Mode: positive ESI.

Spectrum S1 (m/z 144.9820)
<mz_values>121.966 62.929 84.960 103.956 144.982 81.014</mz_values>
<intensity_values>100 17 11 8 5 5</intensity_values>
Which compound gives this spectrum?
Likely inorganic or metal-containing ion. Confidence 0.80. RT 348 s.

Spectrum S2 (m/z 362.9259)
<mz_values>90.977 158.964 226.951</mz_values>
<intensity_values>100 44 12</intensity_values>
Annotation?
Reads as salt cluster ion (C5H5O10Na6+). Confidence 0.94. RT 348 s.

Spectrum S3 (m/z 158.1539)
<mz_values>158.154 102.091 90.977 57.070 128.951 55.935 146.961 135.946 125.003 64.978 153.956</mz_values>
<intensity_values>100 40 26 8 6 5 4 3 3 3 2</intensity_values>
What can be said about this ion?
Precursor loses C4H8 to 102.091. Peaks explained: 102.091 C5H12NO+, 57.070 C4H9+. Ion C9H20NO+, likely [M+H]+ of C9H19NO; structure open. Confidence 0.87. RT 349 s.
Possible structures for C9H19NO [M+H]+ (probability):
3-methyl-N-(2-methylpropyl)butanamide, CC(C)CNC(=O)CC(C)C: 6%
N-(2-methylpropyl)pentanamide, CCCCC(=O)NCC(C)C: 6%
N,N-dibutylformamide, CCCCN(C=O)CCCC: 5%
other: 83%

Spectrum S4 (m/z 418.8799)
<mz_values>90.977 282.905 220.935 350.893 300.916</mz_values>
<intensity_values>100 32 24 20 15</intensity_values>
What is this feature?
Likely inorganic or metal-containing ion. Confidence 0.80. RT 357 s.

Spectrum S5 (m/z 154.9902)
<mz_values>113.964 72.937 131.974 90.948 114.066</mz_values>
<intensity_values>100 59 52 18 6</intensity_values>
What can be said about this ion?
Likely inorganic or metal-containing ion. Confidence 0.80. RT 358 s.

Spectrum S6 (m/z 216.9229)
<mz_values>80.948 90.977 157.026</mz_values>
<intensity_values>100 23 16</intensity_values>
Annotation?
Reads as salt cluster ion (C2H2O4ClNa4+). Confidence 0.97. RT 359 s.

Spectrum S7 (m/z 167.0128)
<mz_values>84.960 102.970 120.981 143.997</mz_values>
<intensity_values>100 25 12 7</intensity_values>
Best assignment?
Likely inorganic or metal-containing ion. Confidence 0.80. RT 360 s.

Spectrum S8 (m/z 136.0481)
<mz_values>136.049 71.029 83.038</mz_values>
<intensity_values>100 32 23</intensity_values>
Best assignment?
Ion formula probably C4H7N3NaO+. Another ion of the same compound would help confirm this. RT 360 s.
